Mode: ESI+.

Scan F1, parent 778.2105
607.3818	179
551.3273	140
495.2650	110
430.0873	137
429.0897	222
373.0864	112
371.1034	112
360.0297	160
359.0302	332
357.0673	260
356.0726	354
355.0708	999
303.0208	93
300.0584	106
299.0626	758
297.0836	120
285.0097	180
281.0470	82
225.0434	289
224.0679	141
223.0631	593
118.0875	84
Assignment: Likely siloxane background ion. Retention 614 s.

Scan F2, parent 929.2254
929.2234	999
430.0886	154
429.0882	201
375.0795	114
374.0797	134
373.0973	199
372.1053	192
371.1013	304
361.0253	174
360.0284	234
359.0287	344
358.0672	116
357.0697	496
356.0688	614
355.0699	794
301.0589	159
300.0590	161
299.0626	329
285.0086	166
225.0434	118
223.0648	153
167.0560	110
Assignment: Likely siloxane background ion. Retention 740 s.

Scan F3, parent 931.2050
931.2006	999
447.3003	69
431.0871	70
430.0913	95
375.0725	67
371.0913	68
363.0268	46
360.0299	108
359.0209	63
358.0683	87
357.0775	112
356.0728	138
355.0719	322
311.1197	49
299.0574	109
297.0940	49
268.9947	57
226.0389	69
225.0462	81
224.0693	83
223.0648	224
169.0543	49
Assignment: Likely siloxane background ion. A better scan would help confirm this. Retention 668 s.

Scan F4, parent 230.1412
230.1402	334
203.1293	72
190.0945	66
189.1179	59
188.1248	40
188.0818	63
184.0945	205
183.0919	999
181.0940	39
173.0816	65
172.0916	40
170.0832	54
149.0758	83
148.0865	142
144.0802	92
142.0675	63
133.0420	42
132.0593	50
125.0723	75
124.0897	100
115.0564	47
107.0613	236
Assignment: Tentative composition C12H16N5+. The call may need more than this one scan. Retention 617 s.

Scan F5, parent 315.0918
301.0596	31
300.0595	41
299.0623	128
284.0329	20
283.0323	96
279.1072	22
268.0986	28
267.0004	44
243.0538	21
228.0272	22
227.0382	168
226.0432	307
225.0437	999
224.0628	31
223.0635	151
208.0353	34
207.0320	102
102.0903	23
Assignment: Likely siloxane background ion. Retention 474 s.

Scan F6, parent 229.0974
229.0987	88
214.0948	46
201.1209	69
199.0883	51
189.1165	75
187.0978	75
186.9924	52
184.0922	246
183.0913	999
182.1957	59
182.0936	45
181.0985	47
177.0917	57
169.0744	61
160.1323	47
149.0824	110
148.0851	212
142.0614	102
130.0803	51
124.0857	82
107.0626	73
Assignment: Tentative composition C13H13N2O2+. The call may need more than this one scan. Retention 599 s.
Ranked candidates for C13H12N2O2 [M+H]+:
38% CC1=NC(C(=O)O)Cc2c1[nH]c1ccccc21
62% other
Fragment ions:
183.0913 C12H11N2+ (CH2O2 lost)
229.0987 C13H13N2O2+ (precursor)

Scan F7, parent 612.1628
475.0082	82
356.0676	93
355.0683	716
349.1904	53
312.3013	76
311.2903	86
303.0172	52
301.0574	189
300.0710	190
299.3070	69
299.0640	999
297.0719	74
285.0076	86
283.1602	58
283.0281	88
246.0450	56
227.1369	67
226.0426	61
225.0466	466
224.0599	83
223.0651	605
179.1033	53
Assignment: Likely siloxane background ion. Retention 653 s.

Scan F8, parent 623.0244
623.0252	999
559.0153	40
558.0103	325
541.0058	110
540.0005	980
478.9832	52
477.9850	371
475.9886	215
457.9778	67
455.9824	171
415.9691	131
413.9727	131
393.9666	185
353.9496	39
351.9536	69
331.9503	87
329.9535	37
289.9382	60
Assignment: Likely inorganic or metal-containing ion. Retention 57 s.

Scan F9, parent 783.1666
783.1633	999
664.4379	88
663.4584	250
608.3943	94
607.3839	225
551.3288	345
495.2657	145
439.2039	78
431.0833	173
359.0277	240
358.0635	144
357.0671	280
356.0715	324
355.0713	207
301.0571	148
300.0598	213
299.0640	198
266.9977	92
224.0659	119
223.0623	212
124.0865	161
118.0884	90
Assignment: Low-mass fragments fit 124.0865 C6H10N3+. Retention 618 s.

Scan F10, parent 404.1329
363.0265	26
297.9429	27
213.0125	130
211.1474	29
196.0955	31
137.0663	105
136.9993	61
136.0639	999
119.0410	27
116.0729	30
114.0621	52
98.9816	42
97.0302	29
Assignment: Tentatively B-Factor, CCCCOP(=O)(O)OC1C(CO)OC(n2cnc3c(N)ncnc32)C1O or a related isomer (C14H22N5O7P, [M+H]+). Class: Purine nucleotides. Retention 330 s.
Ranked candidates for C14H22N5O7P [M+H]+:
25% B-Factor, CCCCOP(=O)(O)OC1C(CO)OC(n2cnc3c(N)ncnc32)C1O
75% other
Fragment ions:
136.9993 C3H6O4P+

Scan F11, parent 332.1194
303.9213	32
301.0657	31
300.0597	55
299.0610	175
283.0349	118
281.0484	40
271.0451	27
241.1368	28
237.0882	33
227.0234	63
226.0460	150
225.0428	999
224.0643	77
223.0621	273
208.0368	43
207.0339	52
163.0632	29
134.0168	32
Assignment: Likely siloxane background ion. Retention 474 s.

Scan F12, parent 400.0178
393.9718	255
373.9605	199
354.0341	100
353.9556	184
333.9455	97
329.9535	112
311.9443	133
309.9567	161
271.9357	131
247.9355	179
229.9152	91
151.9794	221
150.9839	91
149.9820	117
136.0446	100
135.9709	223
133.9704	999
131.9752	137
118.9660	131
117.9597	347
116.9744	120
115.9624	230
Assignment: Likely inorganic or metal-containing ion. Retention 812 s.

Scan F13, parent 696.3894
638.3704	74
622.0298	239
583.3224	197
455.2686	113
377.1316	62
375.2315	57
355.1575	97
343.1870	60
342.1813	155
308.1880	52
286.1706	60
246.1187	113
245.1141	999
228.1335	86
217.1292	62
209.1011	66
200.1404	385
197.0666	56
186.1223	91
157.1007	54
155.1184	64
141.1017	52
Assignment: Low-mass fragments fit 157.1007 C12H13+, 155.1184 C8H15N2O+. Retention 318 s.

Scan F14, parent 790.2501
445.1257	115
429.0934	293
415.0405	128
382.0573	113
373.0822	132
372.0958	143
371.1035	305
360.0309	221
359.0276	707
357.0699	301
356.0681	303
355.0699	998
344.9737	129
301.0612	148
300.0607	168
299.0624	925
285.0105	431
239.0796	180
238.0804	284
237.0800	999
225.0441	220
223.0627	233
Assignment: Likely siloxane background ion. Retention 725 s.

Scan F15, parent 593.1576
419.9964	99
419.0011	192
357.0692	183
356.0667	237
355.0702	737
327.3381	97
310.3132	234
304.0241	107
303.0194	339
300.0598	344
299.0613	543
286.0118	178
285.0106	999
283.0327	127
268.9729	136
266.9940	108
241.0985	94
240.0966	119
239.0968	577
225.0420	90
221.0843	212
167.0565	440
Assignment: Likely siloxane background ion. Retention 608 s.

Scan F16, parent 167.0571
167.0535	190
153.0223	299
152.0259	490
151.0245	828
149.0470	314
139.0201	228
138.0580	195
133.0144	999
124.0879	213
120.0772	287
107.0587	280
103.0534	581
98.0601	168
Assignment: Losses from the precursor: H2O to 149.0470. Low-mass fragments fit 103.0534 C8H7+, 98.0601 C5H8NO+. Retention 322 s.

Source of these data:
Instrument: maXis
Sample: method: C18 reversed phase, maXis Q-TOF, ESI positive; run type: blank
Study: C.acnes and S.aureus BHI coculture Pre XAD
